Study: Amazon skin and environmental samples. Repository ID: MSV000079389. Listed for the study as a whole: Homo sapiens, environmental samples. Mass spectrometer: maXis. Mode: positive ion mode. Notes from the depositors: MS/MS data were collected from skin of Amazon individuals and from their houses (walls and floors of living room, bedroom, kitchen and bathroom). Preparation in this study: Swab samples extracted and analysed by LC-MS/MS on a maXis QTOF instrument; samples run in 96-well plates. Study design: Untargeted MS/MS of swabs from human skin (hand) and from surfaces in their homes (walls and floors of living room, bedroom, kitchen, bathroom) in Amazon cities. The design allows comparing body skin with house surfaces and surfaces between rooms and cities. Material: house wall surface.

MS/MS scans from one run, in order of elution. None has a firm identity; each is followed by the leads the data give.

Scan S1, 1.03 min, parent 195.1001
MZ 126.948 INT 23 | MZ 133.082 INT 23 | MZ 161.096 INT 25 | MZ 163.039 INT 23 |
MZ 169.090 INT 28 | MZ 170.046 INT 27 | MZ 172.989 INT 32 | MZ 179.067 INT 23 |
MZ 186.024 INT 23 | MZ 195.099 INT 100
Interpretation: Ion formula probably C9H16NaO3+. This ion alone may not settle the call. Some main peaks are unassigned, so the spectrum may be mixed.

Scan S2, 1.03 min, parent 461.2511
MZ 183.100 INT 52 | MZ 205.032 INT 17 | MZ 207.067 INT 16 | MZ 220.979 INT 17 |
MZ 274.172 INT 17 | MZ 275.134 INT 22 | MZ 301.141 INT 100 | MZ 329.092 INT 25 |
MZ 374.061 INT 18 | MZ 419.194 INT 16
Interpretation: Ion formula probably C24H38NaO7+. Some main peaks are unassigned, so the spectrum may be mixed.

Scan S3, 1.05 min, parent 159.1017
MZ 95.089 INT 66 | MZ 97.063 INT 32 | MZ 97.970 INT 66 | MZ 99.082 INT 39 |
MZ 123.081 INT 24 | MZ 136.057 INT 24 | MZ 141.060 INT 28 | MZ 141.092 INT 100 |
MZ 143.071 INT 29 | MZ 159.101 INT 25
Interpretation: The ion is C8H15O3+. Some main peaks are unassigned, so the spectrum may be mixed.

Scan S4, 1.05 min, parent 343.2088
MZ 143.107 INT 10 (C8H15O2+) | MZ 181.045 INT 9 | MZ 181.086 INT 9 (C10H13O3+) | MZ 183.100 INT 100 (C8H16NaO3+) |
MZ 184.099 INT 26 | MZ 199.092 INT 16 | MZ 200.100 INT 9 | MZ 202.048 INT 10 |
MZ 211.062 INT 9 | MZ 243.017 INT 11
Interpretation: Ion formula probably C16H32NaO6+. This scan alone may not settle the call.

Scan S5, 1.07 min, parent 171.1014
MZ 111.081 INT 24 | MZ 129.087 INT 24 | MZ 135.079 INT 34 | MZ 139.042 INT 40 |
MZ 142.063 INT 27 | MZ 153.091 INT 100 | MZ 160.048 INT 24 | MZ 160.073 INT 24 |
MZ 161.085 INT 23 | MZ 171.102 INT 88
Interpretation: Ion C9H15O3+, likely [M+H]+ of C9H14O3; structure open. Some main peaks are unassigned, so the spectrum may be mixed.

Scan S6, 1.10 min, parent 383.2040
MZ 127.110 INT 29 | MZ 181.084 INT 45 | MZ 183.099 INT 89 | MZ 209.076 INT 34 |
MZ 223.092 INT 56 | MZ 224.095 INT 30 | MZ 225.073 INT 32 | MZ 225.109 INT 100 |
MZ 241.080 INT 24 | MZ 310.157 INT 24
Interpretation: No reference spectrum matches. Formula: undetermined.

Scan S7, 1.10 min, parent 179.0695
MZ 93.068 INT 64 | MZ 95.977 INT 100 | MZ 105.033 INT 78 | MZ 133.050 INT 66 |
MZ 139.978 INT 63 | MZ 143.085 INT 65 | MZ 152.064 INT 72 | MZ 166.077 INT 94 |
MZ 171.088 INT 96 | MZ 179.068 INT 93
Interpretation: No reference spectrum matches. Formula: undetermined. Mass differences fit C3H2O3 to 93.068.

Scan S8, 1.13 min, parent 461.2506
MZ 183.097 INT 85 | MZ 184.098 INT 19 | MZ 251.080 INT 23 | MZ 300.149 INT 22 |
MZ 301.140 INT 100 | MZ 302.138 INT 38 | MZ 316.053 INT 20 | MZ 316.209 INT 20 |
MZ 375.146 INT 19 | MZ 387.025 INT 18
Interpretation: Ion formula probably C24H38NaO7+. This scan alone may not settle the call. Some main peaks are unassigned, so the spectrum may be mixed.

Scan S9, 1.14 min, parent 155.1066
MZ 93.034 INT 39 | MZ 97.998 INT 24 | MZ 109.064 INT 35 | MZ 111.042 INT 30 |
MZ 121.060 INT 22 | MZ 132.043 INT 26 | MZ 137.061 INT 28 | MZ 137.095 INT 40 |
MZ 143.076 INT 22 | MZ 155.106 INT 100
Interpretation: The ion is C9H15O2+. Some main peaks are unassigned, so the spectrum may be mixed.

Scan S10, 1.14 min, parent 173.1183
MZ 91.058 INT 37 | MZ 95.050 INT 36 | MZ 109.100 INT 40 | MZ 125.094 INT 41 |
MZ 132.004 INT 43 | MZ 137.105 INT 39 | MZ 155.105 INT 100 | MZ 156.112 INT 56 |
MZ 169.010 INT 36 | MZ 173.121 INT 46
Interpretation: Ion formula probably C9H17O3+. Some main peaks are unassigned, so the spectrum may be mixed.

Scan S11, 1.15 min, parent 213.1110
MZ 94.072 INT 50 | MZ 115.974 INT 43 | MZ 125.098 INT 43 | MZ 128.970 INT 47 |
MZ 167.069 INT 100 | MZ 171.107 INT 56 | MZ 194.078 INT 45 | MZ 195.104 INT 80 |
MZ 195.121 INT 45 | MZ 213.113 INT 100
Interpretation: Ion formula probably C11H17O4+. This scan alone may not settle the call. Some main peaks are unassigned, so the spectrum may be mixed.

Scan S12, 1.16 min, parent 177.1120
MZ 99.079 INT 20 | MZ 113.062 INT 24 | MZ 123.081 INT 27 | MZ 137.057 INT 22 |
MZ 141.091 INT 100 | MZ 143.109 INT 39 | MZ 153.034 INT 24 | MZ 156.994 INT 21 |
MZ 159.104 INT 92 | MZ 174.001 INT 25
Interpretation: The ion is C8H17O4+. Some main peaks are unassigned, so the spectrum may be mixed.

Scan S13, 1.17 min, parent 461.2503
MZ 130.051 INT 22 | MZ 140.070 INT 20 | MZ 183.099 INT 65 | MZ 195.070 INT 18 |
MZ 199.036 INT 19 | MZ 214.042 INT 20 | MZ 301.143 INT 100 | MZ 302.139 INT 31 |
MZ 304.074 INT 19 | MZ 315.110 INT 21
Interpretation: Ion formula probably C24H38NaO7+. This scan alone may not settle the call. Some main peaks are unassigned, so the spectrum may be mixed.

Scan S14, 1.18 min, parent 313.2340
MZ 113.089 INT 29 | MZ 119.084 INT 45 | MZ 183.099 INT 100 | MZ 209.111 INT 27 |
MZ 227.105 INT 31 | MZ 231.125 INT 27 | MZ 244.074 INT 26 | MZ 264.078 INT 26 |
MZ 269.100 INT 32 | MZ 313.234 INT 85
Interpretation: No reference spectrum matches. Formula: undetermined.

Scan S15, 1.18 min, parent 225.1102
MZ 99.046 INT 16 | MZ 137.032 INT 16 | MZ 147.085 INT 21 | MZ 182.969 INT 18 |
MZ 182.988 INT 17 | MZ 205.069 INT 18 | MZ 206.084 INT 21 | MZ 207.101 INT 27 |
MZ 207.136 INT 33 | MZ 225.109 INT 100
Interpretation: Ion formula probably C10H18NaO4+. The call may need more than this one scan. Some main peaks are unassigned, so the spectrum may be mixed.

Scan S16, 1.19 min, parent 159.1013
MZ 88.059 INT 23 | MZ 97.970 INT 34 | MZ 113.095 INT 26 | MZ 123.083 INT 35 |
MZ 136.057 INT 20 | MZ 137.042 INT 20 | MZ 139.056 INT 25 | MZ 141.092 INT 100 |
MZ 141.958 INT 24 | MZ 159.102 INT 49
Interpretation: The ion is C8H15O3+.

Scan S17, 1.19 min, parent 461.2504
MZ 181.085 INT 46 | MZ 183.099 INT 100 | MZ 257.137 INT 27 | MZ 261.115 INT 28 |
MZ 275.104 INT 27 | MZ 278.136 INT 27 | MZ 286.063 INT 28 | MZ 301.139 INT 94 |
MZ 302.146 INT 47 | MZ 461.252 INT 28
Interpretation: Ion formula probably C24H38NaO7+. This scan alone may not settle the call.

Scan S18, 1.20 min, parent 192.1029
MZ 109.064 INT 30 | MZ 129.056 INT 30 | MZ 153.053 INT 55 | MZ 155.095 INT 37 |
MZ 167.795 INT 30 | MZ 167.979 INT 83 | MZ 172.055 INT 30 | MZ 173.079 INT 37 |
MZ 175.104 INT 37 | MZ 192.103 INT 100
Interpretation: Ion formula probably C11H14NO2+. Some main peaks are unassigned, so the spectrum may be mixed.

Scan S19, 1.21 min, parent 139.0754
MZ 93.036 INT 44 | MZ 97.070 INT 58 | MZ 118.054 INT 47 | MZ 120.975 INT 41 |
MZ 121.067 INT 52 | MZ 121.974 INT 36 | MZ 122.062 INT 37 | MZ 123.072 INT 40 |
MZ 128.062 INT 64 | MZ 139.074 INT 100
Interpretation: Ion C8H11O2+, likely [M+H]+ of C8H10O2; structure open. Some main peaks are unassigned, so the spectrum may be mixed.

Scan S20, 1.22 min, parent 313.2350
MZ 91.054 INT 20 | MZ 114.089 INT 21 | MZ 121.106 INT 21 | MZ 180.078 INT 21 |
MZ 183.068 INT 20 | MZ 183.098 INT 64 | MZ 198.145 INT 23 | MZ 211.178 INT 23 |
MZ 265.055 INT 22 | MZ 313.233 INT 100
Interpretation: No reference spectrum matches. Formula: undetermined. Fragments with one fitting formula: 91.054 C7H7+.

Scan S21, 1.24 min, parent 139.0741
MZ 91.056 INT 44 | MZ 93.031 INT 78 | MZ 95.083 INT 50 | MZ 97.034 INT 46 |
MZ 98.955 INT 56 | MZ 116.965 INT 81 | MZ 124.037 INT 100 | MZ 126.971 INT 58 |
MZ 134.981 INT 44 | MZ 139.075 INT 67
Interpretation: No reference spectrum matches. Formula: undetermined. Mass differences fit CO2 to 95.083.

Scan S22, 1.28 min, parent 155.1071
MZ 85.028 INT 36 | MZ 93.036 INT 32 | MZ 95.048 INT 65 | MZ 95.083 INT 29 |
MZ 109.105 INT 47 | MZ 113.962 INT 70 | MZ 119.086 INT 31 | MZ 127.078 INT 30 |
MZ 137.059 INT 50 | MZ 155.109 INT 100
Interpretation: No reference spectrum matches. Formula: undetermined. Mass differences fit 2 H2O to 119.086. Fragments with one fitting formula: 85.028 C4H5O2+.

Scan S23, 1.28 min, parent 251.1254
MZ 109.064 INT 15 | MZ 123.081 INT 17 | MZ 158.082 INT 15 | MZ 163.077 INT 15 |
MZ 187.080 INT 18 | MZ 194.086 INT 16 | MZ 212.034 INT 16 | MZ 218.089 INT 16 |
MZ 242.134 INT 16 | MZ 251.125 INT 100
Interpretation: Ion formula probably C12H20NaO4+. This scan alone may not settle the call. Some main peaks are unassigned, so the spectrum may be mixed.

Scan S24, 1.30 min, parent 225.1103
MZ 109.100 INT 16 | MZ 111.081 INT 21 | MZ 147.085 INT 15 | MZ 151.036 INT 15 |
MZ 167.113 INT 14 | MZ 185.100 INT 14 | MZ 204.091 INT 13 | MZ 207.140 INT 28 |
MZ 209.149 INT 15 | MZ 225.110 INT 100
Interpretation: Ion formula probably C10H18NaO4+. The call may need more than this one scan.

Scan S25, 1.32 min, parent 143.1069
MZ 81.066 INT 4 | MZ 83.087 INT 5 | MZ 84.086 INT 3 | MZ 85.064 INT 4 |
MZ 97.101 INT 13 (C7H13+) | MZ 107.085 INT 21 (C8H11+) | MZ 125.097 INT 55 (C8H13O+) | MZ 126.100 INT 7 |
MZ 141.090 INT 6 | MZ 143.107 INT 100 (C8H15O2+ precursor)
Interpretation: Ion C8H15O2+, likely [M+H]+ of C8H14O2; structure open. This scan alone may not settle the call.
Ranked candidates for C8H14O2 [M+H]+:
  gamma-Octanolactone, CCCCC1CCC(=O)O1: 9%
  3,6-Octanedione, CCC(=O)CCC(=O)CC: 4%
  6-methylheptane-2,5-dione, CC(=O)CCC(=O)C(C)C: 3%
  3-methylheptane-2,6-dione, CC(=O)CCC(C)C(C)=O: 3%
  2,5-Octanedione, CCCC(=O)CCC(C)=O: 3%
  other: 78%

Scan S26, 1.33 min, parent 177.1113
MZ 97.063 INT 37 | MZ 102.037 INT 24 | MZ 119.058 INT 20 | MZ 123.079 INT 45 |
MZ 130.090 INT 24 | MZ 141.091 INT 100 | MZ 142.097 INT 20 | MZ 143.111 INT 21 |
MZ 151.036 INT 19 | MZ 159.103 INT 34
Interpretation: The ion is C8H17O4+. This scan alone may not settle the call. Some main peaks are unassigned, so the spectrum may be mixed.

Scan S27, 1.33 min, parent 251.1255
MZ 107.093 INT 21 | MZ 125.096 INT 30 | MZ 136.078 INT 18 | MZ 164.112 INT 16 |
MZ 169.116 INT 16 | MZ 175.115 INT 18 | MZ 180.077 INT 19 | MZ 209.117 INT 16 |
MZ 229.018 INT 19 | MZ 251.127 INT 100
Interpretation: Ion formula probably C12H20NaO4+. This scan alone may not settle the call. Some main peaks are unassigned, so the spectrum may be mixed.

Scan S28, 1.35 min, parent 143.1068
MZ 83.087 INT 6 | MZ 85.065 INT 8 (C5H9O+) | MZ 97.103 INT 8 | MZ 102.037 INT 5 |
MZ 107.086 INT 25 (C8H11+) | MZ 108.092 INT 9 | MZ 125.097 INT 36 (C8H13O+) | MZ 126.097 INT 7 |
MZ 131.055 INT 5 | MZ 143.106 INT 100 (C8H15O2+ precursor)
Interpretation: Ion C8H15O2+, likely [M+H]+ of C8H14O2; structure open. This scan alone may not settle the call.
Ranked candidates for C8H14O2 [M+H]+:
  gamma-Octanolactone, CCCCC1CCC(=O)O1: 9%
  3,6-Octanedione, CCC(=O)CCC(=O)CC: 4%
  6-methylheptane-2,5-dione, CC(=O)CCC(=O)C(C)C: 3%
  3-methylheptane-2,6-dione, CC(=O)CCC(C)C(C)=O: 3%
  2,5-Octanedione, CCCC(=O)CCC(C)=O: 3%
  other: 78%

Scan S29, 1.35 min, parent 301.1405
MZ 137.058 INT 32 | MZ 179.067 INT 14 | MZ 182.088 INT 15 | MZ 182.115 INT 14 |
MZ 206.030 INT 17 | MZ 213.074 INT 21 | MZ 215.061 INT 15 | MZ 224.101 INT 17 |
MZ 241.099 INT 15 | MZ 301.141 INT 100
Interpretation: Ion formula probably C16H22NaO4+. This scan alone may not settle the call. Some main peaks are unassigned, so the spectrum may be mixed.

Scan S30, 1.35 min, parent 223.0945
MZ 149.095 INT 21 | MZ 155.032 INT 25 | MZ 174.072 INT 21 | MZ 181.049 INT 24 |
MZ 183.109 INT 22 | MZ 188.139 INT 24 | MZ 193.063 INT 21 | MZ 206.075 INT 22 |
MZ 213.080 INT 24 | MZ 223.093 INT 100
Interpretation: Ion formula probably C10H16NaO4+. Some main peaks are unassigned, so the spectrum may be mixed.

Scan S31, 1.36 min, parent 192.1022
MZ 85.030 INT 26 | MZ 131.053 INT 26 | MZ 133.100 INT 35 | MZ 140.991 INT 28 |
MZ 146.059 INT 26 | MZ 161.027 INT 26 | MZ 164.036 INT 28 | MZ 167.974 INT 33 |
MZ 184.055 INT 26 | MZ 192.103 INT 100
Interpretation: Ion formula probably C11H14NO2+. Some main peaks are unassigned, so the spectrum may be mixed.

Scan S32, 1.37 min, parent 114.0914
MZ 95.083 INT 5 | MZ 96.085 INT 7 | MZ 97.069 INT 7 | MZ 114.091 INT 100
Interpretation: The ion is C6H12NO+.

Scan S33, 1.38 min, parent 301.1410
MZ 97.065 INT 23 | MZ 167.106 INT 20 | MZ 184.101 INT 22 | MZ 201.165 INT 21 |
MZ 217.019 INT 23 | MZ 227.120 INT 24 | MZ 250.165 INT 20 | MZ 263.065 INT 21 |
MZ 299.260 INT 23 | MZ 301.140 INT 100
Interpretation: Ion formula probably C16H22NaO4+. This scan alone may not settle the call. Some main peaks are unassigned, so the spectrum may be mixed.

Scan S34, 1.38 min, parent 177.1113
MZ 97.064 INT 35 (C6H9O+) | MZ 98.068 INT 10 | MZ 119.086 INT 12 | MZ 125.018 INT 9 |
MZ 141.090 INT 100 (C8H13O2+) | MZ 143.107 INT 16 | MZ 159.101 INT 18 (C8H15O3+) | MZ 160.078 INT 9 |
MZ 171.081 INT 9 | MZ 177.111 INT 16 (C8H17O4+ precursor)
Interpretation: Ion C8H17O4+, likely [M+H]+ of C8H16O4; structure open. This scan alone may not settle the call.
Ranked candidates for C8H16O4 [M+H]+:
  2,3,5,6-tetramethyl-1,4-dioxane-2,5-diol, CC1OC(C)(O)C(C)OC1(C)O: 11%
  2-(hydroxymethyl)-2,4,5-trimethyloxolane-3,4-diol, CC1OC(C)(CO)C(O)C1(C)O: 11%
  3,7,8-trihydroxyoctan-4-one, CCC(O)C(=O)CCC(O)CO: 3%
  other: 75%
